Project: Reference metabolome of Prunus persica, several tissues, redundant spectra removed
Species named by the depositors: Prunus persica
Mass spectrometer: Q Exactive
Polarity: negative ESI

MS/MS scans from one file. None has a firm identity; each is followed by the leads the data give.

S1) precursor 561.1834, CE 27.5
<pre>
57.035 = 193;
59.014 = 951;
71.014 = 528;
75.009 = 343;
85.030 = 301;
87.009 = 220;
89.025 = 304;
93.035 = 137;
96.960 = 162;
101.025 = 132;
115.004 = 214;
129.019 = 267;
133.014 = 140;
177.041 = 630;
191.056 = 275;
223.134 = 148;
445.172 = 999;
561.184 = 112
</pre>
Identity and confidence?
Ion formula probably C24H33O15-.
Peak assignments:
  57.035 C3H5O-
  59.014 C2H3O2-
  71.014 C3H3O2-
  75.009 C2H3O3-
  85.030 C4H5O2-
  87.009 C3H3O3-
  89.025 C3H5O3-
  93.035 C6H5O-
  101.025 C4H5O3-
  115.004 C4H3O4-
  129.019 C5H5O4-
  133.014 C4H5O5-
  177.041 C6H9O6-
  191.056 C7H11O6-
  223.134 C13H19O3-
  445.172 C20H29O11-
  561.184 precursor

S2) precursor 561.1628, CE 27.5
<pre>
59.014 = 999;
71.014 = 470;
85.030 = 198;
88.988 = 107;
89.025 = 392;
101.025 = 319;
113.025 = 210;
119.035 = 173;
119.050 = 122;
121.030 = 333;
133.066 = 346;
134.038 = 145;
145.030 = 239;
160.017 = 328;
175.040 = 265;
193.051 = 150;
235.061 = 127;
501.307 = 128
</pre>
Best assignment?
Formula candidates: C27H29O13- 0.79; C15H33N2O20- 0.13. Top candidate: [M-H]- of C27H30O13. If C27H29O13-: peaks explained: 235.061 C12H11O5-, 193.051 C10H9O4-, 175.040 C10H7O3-, 145.030 C9H5O2-, 133.066 C9H9O-, 121.030 C7H5O2-, 119.050 C8H7O-, 119.035 C4H7O4-, 113.025 C5H5O3-, 101.025 C4H5O3-, 89.025 C3H5O3-, 88.988 C2HO4-, 85.030 C4H5O2-, 71.014 C3H3O2-, 59.014 C2H3O2-.

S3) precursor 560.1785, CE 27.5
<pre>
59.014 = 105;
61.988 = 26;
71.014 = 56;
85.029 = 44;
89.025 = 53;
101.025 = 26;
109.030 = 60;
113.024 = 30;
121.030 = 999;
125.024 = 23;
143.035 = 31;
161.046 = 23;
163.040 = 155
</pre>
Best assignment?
Fragments with one fitting formula: 109.030 C6H5O2-, 89.025 C3H5O3-, 71.014 C3H3O2-, 59.014 C2H3O2-. Formula candidates: C27H30NO12- 0.46.

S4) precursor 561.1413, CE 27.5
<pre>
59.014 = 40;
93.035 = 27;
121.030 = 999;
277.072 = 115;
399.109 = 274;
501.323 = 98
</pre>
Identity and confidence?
Formula candidates: C30H25O11- 0.21.

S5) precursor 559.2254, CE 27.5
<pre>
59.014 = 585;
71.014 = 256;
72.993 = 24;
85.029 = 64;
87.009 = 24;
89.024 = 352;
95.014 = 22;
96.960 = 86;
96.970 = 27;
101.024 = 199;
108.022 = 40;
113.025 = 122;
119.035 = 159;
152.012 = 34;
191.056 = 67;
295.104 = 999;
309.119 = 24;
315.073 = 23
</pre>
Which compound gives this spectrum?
Fragments with one fitting formula: 119.035 C4H7O4-, 113.025 C5H5O3-, 101.024 C4H5O3-, 89.024 C3H5O3-, 85.029 C4H5O2-, 71.014 C3H3O2-, 59.014 C2H3O2-.

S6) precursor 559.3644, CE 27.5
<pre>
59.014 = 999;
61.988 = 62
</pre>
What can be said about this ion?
Ion formula probably C33H51O7-.
Peak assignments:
  59.014 C2H3O2-

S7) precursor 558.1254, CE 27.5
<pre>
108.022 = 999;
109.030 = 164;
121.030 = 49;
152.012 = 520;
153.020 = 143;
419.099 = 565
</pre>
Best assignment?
Formula candidates: C26H24NO13- 0.83; C18H30N3O13P2- 0.16. Top candidate: [M-H]- of C26H25NO13. If C26H24NO13-: fragments: 419.099 C20H19O10-, 153.020 C7H5O4-, 121.030 C7H5O2-, 109.030 C6H5O2-.

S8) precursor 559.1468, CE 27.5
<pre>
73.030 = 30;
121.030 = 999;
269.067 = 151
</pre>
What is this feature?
Formula candidates: C27H27O13- 0.56. Top candidate: [M-H]- of C27H28O13. If C27H27O13-: fragment formulas: 269.067 C12H13O7-, 121.030 C7H5O2-.
